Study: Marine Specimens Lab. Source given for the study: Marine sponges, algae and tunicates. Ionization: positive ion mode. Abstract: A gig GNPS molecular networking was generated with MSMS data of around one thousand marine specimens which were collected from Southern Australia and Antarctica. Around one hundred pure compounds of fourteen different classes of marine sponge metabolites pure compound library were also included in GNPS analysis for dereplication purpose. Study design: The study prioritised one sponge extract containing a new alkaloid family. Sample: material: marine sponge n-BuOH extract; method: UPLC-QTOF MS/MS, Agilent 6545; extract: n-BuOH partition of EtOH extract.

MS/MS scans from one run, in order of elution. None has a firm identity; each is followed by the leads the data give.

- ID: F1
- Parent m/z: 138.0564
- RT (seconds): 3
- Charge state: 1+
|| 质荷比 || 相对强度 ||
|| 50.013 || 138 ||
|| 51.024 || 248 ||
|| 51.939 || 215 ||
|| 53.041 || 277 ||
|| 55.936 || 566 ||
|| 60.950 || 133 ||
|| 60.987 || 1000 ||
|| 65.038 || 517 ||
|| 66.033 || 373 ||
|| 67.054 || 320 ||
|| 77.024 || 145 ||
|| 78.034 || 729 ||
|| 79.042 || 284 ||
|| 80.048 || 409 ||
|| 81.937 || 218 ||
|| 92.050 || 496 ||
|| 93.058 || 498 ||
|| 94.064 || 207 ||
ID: Neutral losses: CH2O2 to 92.050. Small ions: 92.050 C6H6N+, 78.034 C5H4N+, 67.054 C5H7+. Formula: undetermined. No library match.

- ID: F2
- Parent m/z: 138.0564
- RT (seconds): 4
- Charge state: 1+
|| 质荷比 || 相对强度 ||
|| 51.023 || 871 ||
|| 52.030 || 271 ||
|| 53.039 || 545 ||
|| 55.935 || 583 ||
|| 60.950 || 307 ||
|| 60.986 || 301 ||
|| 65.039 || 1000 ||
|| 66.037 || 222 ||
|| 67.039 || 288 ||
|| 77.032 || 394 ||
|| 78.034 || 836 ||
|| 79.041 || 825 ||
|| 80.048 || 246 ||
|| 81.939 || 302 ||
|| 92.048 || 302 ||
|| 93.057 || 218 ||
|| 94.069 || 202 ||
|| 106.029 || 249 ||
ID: Small ions: 78.034 C5H4N+, 65.039 C5H5+, 53.039 C4H5+. Formula: undetermined. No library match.

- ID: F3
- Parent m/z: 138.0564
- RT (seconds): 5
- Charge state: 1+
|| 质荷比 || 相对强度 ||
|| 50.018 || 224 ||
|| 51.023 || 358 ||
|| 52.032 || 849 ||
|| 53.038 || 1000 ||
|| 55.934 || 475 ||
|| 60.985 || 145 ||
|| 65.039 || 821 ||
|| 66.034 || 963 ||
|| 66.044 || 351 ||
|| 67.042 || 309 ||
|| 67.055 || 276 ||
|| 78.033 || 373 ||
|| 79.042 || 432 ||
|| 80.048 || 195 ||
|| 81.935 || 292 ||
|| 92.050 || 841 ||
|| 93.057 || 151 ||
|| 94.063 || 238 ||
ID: Small ions: 92.050 C6H6N+, 67.055 C5H7+, 66.034 C4H4N+, 65.039 C5H5+, 51.023 C4H3+. Formula: undetermined. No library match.

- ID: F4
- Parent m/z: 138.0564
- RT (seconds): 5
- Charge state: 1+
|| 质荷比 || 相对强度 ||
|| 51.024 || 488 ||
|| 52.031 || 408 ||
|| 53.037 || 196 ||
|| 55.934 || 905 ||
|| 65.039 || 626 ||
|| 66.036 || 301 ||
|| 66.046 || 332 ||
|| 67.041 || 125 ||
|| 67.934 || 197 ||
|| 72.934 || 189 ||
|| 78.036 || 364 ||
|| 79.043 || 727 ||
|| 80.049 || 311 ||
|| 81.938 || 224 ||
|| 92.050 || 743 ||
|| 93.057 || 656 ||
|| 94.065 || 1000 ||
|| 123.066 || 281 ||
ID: Neutral losses: CH2O2 to 92.050, C2H4O2 to 78.036. Small ions: 94.065 C6H8N+, 65.039 C5H5+, 51.024 C4H3+. Formula: undetermined. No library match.

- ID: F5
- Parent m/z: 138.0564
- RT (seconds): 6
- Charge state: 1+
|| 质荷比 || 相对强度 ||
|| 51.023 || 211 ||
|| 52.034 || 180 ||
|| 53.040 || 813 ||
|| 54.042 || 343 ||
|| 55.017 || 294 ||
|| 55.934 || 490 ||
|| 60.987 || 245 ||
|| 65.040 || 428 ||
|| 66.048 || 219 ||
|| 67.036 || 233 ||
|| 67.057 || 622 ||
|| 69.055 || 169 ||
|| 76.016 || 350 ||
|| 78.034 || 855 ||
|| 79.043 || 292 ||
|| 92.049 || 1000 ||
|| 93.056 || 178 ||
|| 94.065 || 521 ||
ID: Small ions: 78.034 C5H4N+, 65.040 C5H5+, 53.040 C4H5+, 51.023 C4H3+. Formula: undetermined. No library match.

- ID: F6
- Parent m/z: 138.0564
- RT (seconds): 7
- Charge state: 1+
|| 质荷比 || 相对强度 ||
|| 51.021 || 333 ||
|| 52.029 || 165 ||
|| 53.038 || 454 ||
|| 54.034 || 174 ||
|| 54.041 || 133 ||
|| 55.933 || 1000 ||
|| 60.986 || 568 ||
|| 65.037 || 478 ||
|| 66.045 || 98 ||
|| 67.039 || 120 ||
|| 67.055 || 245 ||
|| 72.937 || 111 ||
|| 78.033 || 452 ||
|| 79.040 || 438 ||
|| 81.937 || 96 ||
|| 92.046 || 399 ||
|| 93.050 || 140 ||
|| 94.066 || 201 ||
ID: Neutral losses: CO2 to 94.066. Small ions: 94.066 C6H8N+, 67.055 C5H7+, 54.034 C3H4N+. Formula: undetermined. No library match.

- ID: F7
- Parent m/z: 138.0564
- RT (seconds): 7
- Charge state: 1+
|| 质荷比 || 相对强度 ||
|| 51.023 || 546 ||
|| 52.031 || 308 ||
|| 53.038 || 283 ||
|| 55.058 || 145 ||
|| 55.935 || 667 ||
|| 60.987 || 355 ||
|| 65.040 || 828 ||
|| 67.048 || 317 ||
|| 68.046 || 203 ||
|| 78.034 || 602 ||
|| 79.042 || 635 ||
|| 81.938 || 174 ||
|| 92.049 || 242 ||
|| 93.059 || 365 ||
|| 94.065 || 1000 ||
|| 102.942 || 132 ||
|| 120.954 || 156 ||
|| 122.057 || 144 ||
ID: Neutral losses: C2H4O2 to 78.034. Small ions: 94.065 C6H8N+, 92.049 C6H6N+, 78.034 C5H4N+, 65.040 C5H5+. Formula: undetermined. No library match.

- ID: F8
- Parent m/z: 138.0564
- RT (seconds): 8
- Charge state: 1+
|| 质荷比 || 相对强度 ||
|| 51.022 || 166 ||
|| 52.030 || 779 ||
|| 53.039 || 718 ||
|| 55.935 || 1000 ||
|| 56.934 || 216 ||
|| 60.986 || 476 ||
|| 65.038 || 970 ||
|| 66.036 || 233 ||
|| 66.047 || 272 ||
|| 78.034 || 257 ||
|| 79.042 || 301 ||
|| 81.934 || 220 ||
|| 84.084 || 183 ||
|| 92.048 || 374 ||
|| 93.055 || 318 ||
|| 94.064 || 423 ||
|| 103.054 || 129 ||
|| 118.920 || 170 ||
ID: Small ions: 78.034 C5H4N+, 53.039 C4H5+. Formula: undetermined. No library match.
